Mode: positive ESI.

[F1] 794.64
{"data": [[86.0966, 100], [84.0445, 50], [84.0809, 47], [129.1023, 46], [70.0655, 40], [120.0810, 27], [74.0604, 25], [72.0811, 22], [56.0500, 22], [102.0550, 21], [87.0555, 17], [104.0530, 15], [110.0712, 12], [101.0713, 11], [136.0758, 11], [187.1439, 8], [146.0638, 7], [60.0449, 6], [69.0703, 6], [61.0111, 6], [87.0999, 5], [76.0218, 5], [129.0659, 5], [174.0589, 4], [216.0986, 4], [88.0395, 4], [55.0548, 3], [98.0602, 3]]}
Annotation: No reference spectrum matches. Formula: undetermined. RT = 1.7 min

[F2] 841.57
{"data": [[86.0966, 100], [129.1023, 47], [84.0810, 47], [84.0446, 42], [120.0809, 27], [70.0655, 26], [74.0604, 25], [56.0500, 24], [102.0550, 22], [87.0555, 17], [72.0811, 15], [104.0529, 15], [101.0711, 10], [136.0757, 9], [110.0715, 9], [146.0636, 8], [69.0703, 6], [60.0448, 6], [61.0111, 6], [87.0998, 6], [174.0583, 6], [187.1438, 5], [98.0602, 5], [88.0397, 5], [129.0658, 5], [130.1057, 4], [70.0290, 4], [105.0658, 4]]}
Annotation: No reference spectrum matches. Formula: undetermined. RT = 1.7 min

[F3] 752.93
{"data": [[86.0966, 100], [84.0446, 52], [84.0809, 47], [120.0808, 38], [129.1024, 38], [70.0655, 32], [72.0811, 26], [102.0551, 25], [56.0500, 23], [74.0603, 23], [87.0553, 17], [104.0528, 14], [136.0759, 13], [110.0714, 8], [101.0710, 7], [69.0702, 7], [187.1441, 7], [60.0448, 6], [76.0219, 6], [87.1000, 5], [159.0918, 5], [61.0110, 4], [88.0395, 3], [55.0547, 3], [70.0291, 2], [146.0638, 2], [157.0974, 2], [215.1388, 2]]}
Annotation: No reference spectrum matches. Formula: undetermined. RT = 1.7 min

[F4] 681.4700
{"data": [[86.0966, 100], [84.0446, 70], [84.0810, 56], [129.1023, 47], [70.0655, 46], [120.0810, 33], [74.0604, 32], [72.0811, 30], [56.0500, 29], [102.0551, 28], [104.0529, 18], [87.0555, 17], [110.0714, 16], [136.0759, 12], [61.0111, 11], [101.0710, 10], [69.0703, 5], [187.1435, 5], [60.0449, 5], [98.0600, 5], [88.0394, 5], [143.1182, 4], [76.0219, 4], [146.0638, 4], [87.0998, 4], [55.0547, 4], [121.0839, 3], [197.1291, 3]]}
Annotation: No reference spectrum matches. Formula: undetermined. RT = 1.7 min

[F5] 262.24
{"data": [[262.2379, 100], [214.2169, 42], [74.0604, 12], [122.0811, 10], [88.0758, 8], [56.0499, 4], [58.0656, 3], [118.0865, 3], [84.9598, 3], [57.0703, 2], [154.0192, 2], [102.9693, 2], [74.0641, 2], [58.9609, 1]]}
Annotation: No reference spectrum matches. Formula: undetermined. RT = 1.9 min

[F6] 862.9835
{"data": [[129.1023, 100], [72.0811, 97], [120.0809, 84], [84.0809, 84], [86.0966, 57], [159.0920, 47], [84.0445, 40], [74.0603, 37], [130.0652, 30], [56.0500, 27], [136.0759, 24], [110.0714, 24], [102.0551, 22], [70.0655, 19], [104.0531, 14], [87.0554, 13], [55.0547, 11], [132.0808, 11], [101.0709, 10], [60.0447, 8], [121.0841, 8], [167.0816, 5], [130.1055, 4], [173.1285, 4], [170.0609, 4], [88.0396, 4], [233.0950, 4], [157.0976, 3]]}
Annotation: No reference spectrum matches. Formula: undetermined. RT = 1.7 min

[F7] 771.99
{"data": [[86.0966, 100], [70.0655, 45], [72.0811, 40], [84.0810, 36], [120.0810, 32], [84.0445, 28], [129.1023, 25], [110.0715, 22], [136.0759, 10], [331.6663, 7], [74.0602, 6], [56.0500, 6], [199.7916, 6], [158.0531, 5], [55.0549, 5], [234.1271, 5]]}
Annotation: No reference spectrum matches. Formula: undetermined. RT = 1.9 min

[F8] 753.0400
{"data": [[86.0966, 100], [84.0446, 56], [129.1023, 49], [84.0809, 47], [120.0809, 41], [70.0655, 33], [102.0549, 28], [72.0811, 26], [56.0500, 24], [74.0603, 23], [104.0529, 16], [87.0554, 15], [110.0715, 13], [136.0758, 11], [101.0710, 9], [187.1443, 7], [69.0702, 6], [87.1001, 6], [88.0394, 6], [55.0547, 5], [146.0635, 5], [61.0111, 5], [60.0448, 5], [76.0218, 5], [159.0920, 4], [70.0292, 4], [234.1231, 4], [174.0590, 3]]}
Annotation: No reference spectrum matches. Formula: undetermined. RT = 1.7 min

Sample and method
Mass spectrometer: Q Exactive
Run type: blank
Method: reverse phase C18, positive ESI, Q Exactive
Data set: ABX 3D Mouse Plates 1-16
MassIVE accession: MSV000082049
